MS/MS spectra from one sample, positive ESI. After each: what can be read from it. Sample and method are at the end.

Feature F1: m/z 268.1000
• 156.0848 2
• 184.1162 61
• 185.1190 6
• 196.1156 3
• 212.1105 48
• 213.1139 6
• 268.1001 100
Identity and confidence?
Ion formula probably C16H14NO3+. This scan alone may not settle the call. Some main peaks are unassigned, so the spectrum may be mixed. Eluted at 348 s.

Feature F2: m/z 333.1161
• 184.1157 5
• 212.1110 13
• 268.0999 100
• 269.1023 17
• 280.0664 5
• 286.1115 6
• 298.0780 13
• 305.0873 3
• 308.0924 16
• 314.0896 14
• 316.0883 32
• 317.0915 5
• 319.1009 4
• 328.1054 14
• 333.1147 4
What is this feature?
Likely metal adduct ion. Estimated probability 0.62. Eluted at 349 s.

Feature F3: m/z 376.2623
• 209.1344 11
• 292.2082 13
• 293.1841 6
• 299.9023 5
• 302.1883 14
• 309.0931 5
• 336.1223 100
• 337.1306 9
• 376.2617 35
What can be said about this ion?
Composition C21H34N3O3+; not identified further. This scan alone may not settle the call. Some main peaks are unassigned, so the spectrum may be mixed. Eluted at 353 s.

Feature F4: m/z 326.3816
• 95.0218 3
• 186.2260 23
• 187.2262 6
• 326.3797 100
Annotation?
[M]+ of C22H48N; a weak lead is Didecyl-dimethylammonium, CCCCCCCCCC[N+](C)(C)CCCCCCCCCC or something close to it. Eluted at 439 s.

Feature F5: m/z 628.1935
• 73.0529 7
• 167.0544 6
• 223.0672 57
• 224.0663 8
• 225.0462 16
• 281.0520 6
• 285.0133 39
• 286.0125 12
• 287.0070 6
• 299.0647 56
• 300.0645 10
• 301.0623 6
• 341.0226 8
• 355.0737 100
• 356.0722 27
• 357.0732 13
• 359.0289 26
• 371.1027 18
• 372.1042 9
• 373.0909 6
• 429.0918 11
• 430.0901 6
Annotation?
Likely siloxane background ion. Estimated probability 0.95. Eluted at 540 s.

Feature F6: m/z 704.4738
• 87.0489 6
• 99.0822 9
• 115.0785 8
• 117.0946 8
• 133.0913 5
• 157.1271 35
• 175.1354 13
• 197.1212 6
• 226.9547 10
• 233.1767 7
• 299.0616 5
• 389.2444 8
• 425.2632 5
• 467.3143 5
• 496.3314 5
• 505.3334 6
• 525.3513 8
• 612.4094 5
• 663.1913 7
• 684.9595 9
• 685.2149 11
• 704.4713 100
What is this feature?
Unknown. Eluted at 596 s.

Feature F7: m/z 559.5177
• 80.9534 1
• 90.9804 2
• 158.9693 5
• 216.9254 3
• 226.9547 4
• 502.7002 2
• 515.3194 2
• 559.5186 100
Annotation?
Likely inorganic or metal-containing ion. Estimated probability 0.80. Eluted at 690 s.

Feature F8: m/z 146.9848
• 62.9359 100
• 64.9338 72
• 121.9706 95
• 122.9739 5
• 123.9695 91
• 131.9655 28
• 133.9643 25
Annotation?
Likely inorganic or metal-containing ion. Estimated probability 0.80. Eluted at 721 s.

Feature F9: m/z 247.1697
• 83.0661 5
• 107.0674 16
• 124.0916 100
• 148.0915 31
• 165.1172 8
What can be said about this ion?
Ion formula probably C12H19N6+. This scan alone may not settle the call. Some main peaks are unassigned, so the spectrum may be mixed. Eluted at 737 s.

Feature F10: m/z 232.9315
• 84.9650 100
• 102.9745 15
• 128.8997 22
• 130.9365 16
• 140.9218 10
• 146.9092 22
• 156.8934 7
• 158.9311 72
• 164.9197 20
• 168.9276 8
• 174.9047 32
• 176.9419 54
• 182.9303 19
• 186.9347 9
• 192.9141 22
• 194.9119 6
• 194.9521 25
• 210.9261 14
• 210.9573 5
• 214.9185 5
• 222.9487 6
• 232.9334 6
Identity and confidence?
Likely inorganic or metal-containing ion. Estimated probability 0.80. Eluted at 748 s.

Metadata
Instrument: impact
Run type: pooled QC
Method: LC-MS C18 positive ESI, maXis Impact
Accession: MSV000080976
